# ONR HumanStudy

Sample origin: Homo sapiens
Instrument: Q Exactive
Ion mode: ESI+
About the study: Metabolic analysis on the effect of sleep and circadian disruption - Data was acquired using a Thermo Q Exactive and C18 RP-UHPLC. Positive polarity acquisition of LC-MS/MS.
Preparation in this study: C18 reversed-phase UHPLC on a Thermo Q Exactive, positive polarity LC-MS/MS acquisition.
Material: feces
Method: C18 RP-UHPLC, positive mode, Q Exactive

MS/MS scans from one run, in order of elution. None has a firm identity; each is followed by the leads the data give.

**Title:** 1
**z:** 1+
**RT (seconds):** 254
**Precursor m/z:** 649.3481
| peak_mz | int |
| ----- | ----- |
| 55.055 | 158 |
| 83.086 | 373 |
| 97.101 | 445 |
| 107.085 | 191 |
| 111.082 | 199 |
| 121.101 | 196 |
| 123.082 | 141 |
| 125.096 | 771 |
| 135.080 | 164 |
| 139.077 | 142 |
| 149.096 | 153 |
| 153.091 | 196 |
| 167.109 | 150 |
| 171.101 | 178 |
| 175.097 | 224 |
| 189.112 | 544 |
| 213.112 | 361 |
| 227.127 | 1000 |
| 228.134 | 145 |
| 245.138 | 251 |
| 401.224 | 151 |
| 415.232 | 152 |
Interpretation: Small ions: 111.082 C7H11O+, 107.085 C8H11+, 97.101 C7H13+, 83.086 C6H11+, 55.055 C4H7+.

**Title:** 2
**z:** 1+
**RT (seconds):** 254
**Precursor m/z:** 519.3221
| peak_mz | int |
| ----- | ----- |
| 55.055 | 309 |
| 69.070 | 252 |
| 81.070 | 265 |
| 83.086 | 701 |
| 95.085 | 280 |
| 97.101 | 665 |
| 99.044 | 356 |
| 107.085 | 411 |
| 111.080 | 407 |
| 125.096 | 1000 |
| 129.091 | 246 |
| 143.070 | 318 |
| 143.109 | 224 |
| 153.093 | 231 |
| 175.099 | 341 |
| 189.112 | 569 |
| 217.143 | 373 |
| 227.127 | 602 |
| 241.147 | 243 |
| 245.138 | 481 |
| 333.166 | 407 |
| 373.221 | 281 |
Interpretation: Small ions: 107.085 C8H11+, 97.101 C7H13+, 95.085 C7H11+, 83.086 C6H11+, 81.070 C6H9+, 69.070 C5H9+, 55.055 C4H7+.

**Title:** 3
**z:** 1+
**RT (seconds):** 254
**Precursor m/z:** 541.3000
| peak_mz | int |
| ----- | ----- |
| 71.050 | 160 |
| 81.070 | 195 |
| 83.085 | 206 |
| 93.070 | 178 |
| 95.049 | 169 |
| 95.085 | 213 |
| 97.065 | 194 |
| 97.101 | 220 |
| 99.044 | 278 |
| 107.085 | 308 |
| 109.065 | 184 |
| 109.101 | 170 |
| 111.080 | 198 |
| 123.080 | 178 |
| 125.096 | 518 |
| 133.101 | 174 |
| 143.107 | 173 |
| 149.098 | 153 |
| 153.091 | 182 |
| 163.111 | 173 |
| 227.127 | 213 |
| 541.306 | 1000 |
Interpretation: Formula candidates: C28H45O10+ (score 0.15, explains 100%). Small ions: 133.101 C10H13+, 109.101 C8H13+, 107.085 C8H11+, 97.101 C7H13+, 95.085 C7H11+, 93.070 C7H9+, 83.085 C6H11+, 81.070 C6H9+.

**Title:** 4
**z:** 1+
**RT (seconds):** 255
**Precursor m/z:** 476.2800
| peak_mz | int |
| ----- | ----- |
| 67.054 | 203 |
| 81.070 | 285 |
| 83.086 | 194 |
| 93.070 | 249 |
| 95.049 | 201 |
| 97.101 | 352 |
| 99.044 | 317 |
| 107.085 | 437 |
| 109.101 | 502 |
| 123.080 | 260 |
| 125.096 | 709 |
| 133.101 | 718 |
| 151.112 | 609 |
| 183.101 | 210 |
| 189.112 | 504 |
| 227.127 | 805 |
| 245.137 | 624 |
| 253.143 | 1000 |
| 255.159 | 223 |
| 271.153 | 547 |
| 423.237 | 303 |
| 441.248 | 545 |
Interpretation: Ion C23H42NO9+, likely [M+NH4]+ of C23H38O9; structure open. This scan alone may not settle the call.
Assigned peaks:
- m/z 441.248 C23H37O8+ (loss of H2O + NH3)
- m/z 423.237 C23H35O7+ (loss of 2 H2O + NH3)
- m/z 271.153 C14H23O5+
- m/z 255.159 C14H23O4+
- m/z 253.143 C14H21O4+
- m/z 245.137 C12H21O5+
- m/z 227.127 C12H19O4+
- m/z 189.112 C9H17O4+
- m/z 183.101 C10H15O3+
- m/z 151.112 C10H15O+
- m/z 133.101 C10H13+
- m/z 109.101 C8H13+
- m/z 107.085 C8H11+
- m/z 99.044 C5H7O2+
- m/z 97.101 C7H13+
- m/z 95.049 C6H7O+
- m/z 93.070 C7H9+
- m/z 83.086 C6H11+
- m/z 81.070 C6H9+
- m/z 67.054 C5H7+

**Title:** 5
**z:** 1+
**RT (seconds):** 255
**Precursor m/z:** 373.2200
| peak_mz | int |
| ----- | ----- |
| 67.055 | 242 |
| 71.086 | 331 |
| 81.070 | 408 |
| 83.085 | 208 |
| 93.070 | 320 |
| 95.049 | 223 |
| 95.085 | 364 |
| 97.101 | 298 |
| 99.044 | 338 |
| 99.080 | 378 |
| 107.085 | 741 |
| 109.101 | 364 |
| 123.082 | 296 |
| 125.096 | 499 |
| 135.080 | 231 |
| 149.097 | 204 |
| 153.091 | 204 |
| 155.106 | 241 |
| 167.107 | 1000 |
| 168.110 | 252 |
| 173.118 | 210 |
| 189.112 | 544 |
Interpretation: Ion C19H33O7+, likely [M+H]+ of C19H32O7; structure open. This scan alone may not settle the call.
Assigned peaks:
- m/z 189.112 C9H17O4+ (loss of C10H16O3)
- m/z 173.118 C9H17O3+
- m/z 167.107 C10H15O2+
- m/z 155.106 C9H15O2+
- m/z 149.097 C10H13O+
- m/z 109.101 C8H13+
- m/z 107.085 C8H11+
- m/z 99.080 C6H11O+
- m/z 99.044 C5H7O2+
- m/z 97.101 C7H13+
- m/z 95.085 C7H11+
- m/z 95.049 C6H7O+
- m/z 93.070 C7H9+
- m/z 83.085 C6H11+
- m/z 81.070 C6H9+
- m/z 71.086 C5H11+
- m/z 67.055 C5H7+

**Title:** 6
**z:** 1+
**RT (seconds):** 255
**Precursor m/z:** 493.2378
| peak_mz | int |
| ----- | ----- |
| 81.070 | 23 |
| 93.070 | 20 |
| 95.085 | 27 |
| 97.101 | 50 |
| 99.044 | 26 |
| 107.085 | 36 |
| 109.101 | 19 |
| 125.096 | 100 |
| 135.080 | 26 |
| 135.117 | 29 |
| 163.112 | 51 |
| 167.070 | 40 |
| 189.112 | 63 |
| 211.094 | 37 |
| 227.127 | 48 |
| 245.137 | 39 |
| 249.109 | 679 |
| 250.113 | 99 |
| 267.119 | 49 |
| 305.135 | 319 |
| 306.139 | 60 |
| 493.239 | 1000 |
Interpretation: Ion C24H38NaO9+, likely [M+Na]+ of C24H38O9; structure open.
Assigned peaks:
- m/z 493.239 C24H38NaO9+ precursor
- m/z 305.135 C15H22NaO5+ (loss of C9H16O4)
- m/z 249.109 C12H18NaO4+
- m/z 211.094 C9H16NaO4+
- m/z 189.112 C9H17O4+
- m/z 167.070 C9H11O3+
- m/z 163.112 C11H15O+
- m/z 135.117 C10H15+
- m/z 107.085 C8H11+
- m/z 97.101 C7H13+
- m/z 95.085 C7H11+

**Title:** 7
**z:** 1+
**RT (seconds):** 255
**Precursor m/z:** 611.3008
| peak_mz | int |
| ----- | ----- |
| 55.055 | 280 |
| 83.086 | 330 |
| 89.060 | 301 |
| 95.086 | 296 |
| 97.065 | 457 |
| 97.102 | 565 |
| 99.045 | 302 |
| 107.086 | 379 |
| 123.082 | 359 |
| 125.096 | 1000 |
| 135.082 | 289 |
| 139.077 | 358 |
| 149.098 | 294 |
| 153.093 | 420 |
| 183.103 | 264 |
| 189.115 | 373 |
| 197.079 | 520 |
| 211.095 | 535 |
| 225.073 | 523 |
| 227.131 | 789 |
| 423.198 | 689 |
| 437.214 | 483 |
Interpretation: Ion formula probably C29H48NaO12+.
Assigned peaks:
- m/z 225.073 C9H14NaO5+
- m/z 197.079 C8H14NaO4+
- m/z 107.086 C8H11+
- m/z 99.045 C5H7O2+
- m/z 97.102 C7H13+
- m/z 97.065 C6H9O+
- m/z 95.086 C7H11+
- m/z 89.060 C4H9O2+
- m/z 83.086 C6H11+
- m/z 55.055 C4H7+

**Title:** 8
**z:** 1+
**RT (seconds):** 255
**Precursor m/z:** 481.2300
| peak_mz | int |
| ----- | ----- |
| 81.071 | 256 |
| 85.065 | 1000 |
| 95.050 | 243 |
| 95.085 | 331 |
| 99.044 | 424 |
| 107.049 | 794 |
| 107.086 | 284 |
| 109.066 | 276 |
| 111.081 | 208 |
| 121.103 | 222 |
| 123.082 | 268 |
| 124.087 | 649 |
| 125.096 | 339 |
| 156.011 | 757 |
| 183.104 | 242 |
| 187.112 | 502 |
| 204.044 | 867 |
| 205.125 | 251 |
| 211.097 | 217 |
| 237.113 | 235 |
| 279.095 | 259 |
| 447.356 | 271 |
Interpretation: Small ions: 111.081 C7H11O+, 109.066 C7H9O+, 107.086 C8H11+, 95.085 C7H11+, 81.071 C6H9+.

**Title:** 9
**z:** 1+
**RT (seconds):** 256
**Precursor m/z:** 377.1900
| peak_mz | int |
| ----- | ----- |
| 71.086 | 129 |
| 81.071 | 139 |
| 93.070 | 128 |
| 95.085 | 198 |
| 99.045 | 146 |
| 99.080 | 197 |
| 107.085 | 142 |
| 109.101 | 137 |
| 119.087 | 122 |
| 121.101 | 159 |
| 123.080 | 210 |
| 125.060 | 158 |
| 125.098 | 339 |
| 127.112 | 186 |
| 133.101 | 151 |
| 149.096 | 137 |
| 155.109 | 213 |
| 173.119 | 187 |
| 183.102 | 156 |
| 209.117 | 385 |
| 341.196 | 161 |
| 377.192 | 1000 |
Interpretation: Ion formula probably C19H30NaO6+. This ion alone may not settle the call.
Assigned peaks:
- m/z 377.192 C19H30NaO6+ precursor
- m/z 209.117 C12H17O3+ (loss of C7H13NaO3)
- m/z 183.102 C10H15O3+ (loss of C9H15NaO3)
- m/z 149.096 C10H13O+
- m/z 133.101 C10H13+
- m/z 127.112 C8H15O+
- m/z 125.060 C7H9O2+
- m/z 109.101 C8H13+
- m/z 107.085 C8H11+
- m/z 99.080 C6H11O+
- m/z 99.045 C5H7O2+
- m/z 95.085 C7H11+
- m/z 93.070 C7H9+
- m/z 81.071 C6H9+
- m/z 71.086 C5H11+

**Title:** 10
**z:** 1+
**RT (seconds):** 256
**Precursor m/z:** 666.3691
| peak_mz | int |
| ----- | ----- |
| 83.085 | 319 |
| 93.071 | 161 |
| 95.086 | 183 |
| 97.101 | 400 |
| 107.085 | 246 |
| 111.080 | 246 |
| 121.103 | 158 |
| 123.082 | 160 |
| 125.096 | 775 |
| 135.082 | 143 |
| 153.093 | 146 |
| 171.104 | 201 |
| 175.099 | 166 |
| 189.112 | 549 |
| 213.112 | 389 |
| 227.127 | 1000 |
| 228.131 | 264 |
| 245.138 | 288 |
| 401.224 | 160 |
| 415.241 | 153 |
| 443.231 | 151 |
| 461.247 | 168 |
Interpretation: Ion formula probably C31H56NO14+.
Assigned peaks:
- m/z 443.231 C22H35O9+
- m/z 245.138 C12H21O5+
- m/z 227.127 C12H19O4+
- m/z 213.112 C11H17O4+
- m/z 189.112 C9H17O4+
- m/z 111.080 C7H11O+
- m/z 107.085 C8H11+
- m/z 97.101 C7H13+
- m/z 95.086 C7H11+
- m/z 93.071 C7H9+
- m/z 83.085 C6H11+

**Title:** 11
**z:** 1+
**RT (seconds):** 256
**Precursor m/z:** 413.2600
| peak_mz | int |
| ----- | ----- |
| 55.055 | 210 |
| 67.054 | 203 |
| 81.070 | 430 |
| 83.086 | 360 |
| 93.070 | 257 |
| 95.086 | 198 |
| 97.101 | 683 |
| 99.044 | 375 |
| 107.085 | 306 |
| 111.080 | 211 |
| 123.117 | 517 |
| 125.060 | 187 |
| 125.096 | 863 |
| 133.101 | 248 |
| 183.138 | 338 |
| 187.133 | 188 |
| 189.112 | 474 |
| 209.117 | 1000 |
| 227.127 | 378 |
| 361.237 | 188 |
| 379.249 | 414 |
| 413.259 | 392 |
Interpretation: Small ions: 133.101 C10H13+, 123.117 C9H15+, 107.085 C8H11+, 97.101 C7H13+, 95.086 C7H11+, 93.070 C7H9+, 83.086 C6H11+, 81.070 C6H9+, 67.054 C5H7+, 55.055 C4H7+.

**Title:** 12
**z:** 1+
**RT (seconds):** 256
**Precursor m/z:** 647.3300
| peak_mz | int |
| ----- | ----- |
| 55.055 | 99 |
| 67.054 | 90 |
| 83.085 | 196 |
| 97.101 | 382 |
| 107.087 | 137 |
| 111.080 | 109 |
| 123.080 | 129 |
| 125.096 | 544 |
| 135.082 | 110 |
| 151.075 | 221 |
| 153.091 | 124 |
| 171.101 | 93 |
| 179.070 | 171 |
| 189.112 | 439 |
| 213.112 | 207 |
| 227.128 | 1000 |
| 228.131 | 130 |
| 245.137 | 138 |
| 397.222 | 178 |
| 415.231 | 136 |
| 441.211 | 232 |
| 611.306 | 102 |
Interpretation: Neutral losses: 2 H2O to 611.306. Small ions: 107.087 C8H11+, 97.101 C7H13+, 83.085 C6H11+, 67.054 C5H7+, 55.055 C4H7+.

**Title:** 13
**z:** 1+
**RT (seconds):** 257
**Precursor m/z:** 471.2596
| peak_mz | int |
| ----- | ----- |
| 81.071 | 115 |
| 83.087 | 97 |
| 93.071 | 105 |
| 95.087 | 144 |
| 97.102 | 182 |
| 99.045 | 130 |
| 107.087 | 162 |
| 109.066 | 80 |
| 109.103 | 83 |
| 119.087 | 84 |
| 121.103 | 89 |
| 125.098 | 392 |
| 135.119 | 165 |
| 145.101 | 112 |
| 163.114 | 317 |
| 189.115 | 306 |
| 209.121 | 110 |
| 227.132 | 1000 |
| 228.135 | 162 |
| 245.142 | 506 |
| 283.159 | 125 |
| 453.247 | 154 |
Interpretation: Ion formula probably C24H39O9+. This ion alone may not settle the call. Some main peaks are unassigned, so the spectrum may be mixed.

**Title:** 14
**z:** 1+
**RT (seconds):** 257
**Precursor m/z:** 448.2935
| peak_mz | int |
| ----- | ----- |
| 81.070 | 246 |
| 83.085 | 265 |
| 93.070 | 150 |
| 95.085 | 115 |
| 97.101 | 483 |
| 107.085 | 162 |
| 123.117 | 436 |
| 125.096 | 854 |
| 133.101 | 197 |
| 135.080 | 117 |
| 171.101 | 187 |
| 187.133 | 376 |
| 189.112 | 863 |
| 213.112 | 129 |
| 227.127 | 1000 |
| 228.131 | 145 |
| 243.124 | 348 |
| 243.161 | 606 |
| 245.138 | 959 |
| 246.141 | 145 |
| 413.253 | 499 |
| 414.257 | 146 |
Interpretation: Ion formula probably C22H42NO8+.
Assigned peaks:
- m/z 413.253 C22H37O7+ (loss of H2O + NH3)
- m/z 245.138 C12H21O5+
- m/z 243.161 C13H23O4+
- m/z 243.124 C12H19O5+
- m/z 227.127 C12H19O4+
- m/z 213.112 C11H17O4+
- m/z 189.112 C9H17O4+
- m/z 187.133 C10H19O3+
- m/z 171.101 C9H15O3+
- m/z 133.101 C10H13+
- m/z 123.117 C9H15+
- m/z 107.085 C8H11+
- m/z 97.101 C7H13+
- m/z 95.085 C7H11+
- m/z 93.070 C7H9+
- m/z 83.085 C6H11+
- m/z 81.070 C6H9+

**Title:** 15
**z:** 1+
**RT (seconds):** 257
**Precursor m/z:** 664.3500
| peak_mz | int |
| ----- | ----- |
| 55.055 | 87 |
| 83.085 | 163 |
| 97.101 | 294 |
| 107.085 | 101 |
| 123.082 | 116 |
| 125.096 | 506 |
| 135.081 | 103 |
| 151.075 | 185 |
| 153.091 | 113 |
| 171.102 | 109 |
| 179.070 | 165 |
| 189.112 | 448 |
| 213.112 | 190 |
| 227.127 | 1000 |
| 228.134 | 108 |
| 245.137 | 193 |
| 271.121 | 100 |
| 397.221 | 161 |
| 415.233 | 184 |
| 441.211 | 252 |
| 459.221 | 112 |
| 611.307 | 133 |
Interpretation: Ion formula probably C31H54NO14+.
Assigned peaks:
- m/z 611.307 C31H47O12+ (loss of 2 H2O + NH3)
- m/z 459.221 C22H35O10+
- m/z 441.211 C22H33O9+
- m/z 415.233 C21H35O8+
- m/z 397.221 C21H33O7+
- m/z 245.137 C12H21O5+
- m/z 227.127 C12H19O4+
- m/z 213.112 C11H17O4+
- m/z 189.112 C9H17O4+
- m/z 179.070 C10H11O3+
- m/z 171.102 C9H15O3+
- m/z 151.075 C9H11O2+
- m/z 107.085 C8H11+
- m/z 97.101 C7H13+
- m/z 83.085 C6H11+
- m/z 55.055 C4H7+

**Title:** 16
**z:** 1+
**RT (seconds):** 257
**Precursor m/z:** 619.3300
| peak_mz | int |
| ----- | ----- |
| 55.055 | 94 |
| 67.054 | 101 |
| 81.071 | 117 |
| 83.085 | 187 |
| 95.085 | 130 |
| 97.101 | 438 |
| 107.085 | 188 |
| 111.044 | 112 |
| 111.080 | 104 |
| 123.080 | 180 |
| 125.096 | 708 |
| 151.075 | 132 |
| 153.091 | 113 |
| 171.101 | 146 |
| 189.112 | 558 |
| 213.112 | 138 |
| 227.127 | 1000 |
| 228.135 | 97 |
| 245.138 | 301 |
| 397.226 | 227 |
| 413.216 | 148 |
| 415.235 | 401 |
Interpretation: Ion C30H51O13+, likely [M+H]+ of C30H50O13; structure open. This scan alone may not settle the call.
Assigned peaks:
- m/z 415.235 C21H35O8+
- m/z 413.216 C21H33O8+
- m/z 245.138 C12H21O5+
- m/z 227.127 C12H19O4+
- m/z 213.112 C11H17O4+
- m/z 189.112 C9H17O4+
- m/z 171.101 C9H15O3+
- m/z 151.075 C9H11O2+
- m/z 111.080 C7H11O+
- m/z 111.044 C6H7O2+
- m/z 107.085 C8H11+
- m/z 97.101 C7H13+
- m/z 95.085 C7H11+
- m/z 83.085 C6H11+
- m/z 81.071 C6H9+
- m/z 67.054 C5H7+
- m/z 55.055 C4H7+

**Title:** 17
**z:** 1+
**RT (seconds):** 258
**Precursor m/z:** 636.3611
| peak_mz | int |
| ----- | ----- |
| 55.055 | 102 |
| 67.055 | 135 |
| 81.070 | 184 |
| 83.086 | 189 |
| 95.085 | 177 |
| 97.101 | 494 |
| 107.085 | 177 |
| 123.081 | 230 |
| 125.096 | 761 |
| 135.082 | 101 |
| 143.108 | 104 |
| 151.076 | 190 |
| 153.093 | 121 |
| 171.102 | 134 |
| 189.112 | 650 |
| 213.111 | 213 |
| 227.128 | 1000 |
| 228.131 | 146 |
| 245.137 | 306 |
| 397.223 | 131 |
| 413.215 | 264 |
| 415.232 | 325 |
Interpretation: Ion formula probably C30H54NO13+.
Assigned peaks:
- m/z 415.232 C21H35O8+
- m/z 413.215 C21H33O8+
- m/z 397.223 C21H33O7+
- m/z 245.137 C12H21O5+
- m/z 227.128 C12H19O4+
- m/z 213.111 C11H17O4+
- m/z 189.112 C9H17O4+
- m/z 171.102 C9H15O3+
- m/z 151.076 C9H11O2+
- m/z 107.085 C8H11+
- m/z 97.101 C7H13+
- m/z 95.085 C7H11+
- m/z 83.086 C6H11+
- m/z 81.070 C6H9+
- m/z 67.055 C5H7+
- m/z 55.055 C4H7+

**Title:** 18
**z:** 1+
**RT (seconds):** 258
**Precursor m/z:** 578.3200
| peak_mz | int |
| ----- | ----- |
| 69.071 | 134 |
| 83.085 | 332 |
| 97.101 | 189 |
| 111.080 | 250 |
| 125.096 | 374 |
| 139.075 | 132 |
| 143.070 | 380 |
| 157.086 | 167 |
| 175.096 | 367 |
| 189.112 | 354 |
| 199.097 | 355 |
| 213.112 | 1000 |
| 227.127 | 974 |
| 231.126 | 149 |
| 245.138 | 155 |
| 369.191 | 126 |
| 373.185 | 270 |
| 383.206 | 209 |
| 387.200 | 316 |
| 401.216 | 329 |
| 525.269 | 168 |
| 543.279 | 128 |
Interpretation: Ion formula probably C27H48NO12+.
Assigned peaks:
- m/z 543.279 C27H43O11+ (loss of H2O + NH3)
- m/z 525.269 C27H41O10+ (loss of 2 H2O + NH3)
- m/z 401.216 C20H33O8+ (loss of C7H15NO4)
- m/z 387.200 C19H31O8+ (loss of C8H17NO4)
- m/z 383.206 C20H31O7+ (loss of C7H17NO5)
- m/z 373.185 C18H29O8+
- m/z 369.191 C19H29O7+
- m/z 245.138 C12H21O5+
- m/z 227.127 C12H19O4+
- m/z 213.112 C11H17O4+
- m/z 199.097 C10H15O4+
- m/z 189.112 C9H17O4+
- m/z 175.096 C8H15O4+
- m/z 157.086 C8H13O3+
- m/z 143.070 C7H11O3+
- m/z 139.075 C8H11O2+
- m/z 111.080 C7H11O+
- m/z 97.101 C7H13+
- m/z 83.085 C6H11+
- m/z 69.071 C5H9+

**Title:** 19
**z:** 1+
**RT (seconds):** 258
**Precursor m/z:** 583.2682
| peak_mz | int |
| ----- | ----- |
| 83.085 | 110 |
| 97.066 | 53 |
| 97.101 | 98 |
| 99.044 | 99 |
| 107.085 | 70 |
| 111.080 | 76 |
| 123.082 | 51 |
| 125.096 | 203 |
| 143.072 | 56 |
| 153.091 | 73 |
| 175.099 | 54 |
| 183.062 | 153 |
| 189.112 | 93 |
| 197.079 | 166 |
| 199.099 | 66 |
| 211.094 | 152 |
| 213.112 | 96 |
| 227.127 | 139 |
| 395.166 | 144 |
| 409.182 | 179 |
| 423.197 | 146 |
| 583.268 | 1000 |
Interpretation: Ion formula probably C27H44NaO12+.
Assigned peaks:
- m/z 583.268 C27H44NaO12+ precursor
- m/z 395.166 C18H28NaO8+ (loss of C9H16O4)
- m/z 213.112 C11H17O4+
- m/z 211.094 C9H16NaO4+
- m/z 197.079 C8H14NaO4+
- m/z 189.112 C9H17O4+
- m/z 183.062 C7H12NaO4+
- m/z 111.080 C7H11O+
- m/z 107.085 C8H11+
- m/z 99.044 C5H7O2+
- m/z 97.101 C7H13+
- m/z 97.066 C6H9O+
- m/z 83.085 C6H11+

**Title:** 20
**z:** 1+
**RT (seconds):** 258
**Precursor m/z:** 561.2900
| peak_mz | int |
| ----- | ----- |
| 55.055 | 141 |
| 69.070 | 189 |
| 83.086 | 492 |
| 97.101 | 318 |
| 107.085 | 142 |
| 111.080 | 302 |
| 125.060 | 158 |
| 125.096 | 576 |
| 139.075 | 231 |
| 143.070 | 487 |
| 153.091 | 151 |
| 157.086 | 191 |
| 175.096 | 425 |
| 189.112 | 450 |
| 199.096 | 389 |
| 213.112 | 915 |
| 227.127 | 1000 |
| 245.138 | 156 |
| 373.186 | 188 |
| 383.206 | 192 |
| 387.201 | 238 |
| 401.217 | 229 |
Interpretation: Ion formula probably C27H45O12+.
Assigned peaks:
- m/z 401.217 C20H33O8+ (loss of C7H12O4)
- m/z 387.201 C19H31O8+ (loss of C8H14O4)
- m/z 383.206 C20H31O7+ (loss of C7H14O5)
- m/z 373.186 C18H29O8+ (loss of C9H16O4)
- m/z 245.138 C12H21O5+
- m/z 227.127 C12H19O4+
- m/z 213.112 C11H17O4+
- m/z 199.096 C10H15O4+
- m/z 189.112 C9H17O4+
- m/z 175.096 C8H15O4+
- m/z 157.086 C8H13O3+
- m/z 143.070 C7H11O3+
- m/z 139.075 C8H11O2+
- m/z 125.060 C7H9O2+
- m/z 111.080 C7H11O+
- m/z 107.085 C8H11+
- m/z 97.101 C7H13+
- m/z 83.086 C6H11+
- m/z 69.070 C5H9+
- m/z 55.055 C4H7+

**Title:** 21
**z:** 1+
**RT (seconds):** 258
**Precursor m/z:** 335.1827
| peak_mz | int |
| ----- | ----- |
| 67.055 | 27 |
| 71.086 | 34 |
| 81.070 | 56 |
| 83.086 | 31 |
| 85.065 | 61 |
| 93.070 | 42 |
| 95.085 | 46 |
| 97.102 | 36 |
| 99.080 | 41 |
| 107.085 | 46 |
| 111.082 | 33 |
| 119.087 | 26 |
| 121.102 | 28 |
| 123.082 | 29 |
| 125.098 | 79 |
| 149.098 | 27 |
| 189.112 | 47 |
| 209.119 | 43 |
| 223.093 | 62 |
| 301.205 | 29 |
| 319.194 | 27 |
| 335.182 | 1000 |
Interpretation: Ion formula probably C19H27O5+. This ion alone may not settle the call.
Assigned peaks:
- m/z 335.182 C19H27O5+ precursor
- m/z 209.119 C12H17O3+ (loss of C7H10O2)
- m/z 189.112 C9H17O4+ (loss of C10H10O)
- m/z 119.087 C9H11+
- m/z 111.082 C7H11O+
- m/z 107.085 C8H11+
- m/z 99.080 C6H11O+
- m/z 97.102 C7H13+
- m/z 95.085 C7H11+
- m/z 93.070 C7H9+
- m/z 85.065 C5H9O+
- m/z 83.086 C6H11+
- m/z 81.070 C6H9+
- m/z 71.086 C5H11+
- m/z 67.055 C5H7+

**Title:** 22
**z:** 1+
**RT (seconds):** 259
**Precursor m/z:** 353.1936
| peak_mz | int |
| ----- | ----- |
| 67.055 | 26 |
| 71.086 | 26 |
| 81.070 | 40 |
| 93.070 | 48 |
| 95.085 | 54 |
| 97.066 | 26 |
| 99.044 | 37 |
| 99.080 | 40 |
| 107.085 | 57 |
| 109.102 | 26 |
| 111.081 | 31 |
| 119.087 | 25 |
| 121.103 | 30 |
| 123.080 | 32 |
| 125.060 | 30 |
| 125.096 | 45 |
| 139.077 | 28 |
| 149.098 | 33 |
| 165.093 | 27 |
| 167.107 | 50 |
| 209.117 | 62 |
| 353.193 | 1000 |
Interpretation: Ion C19H29O6+, likely [M+H]+ of C19H28O6; structure open.
Assigned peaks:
- m/z 353.193 C19H29O6+ precursor
- m/z 209.117 C12H17O3+ (loss of C7H12O3)
- m/z 167.107 C10H15O2+ (loss of C9H14O4)
- m/z 125.060 C7H9O2+
- m/z 111.081 C7H11O+
- m/z 109.102 C8H13+
- m/z 107.085 C8H11+
- m/z 99.080 C6H11O+
- m/z 99.044 C5H7O2+
- m/z 97.066 C6H9O+
- m/z 95.085 C7H11+
- m/z 93.070 C7H9+
- m/z 81.070 C6H9+
- m/z 71.086 C5H11+
- m/z 67.055 C5H7+
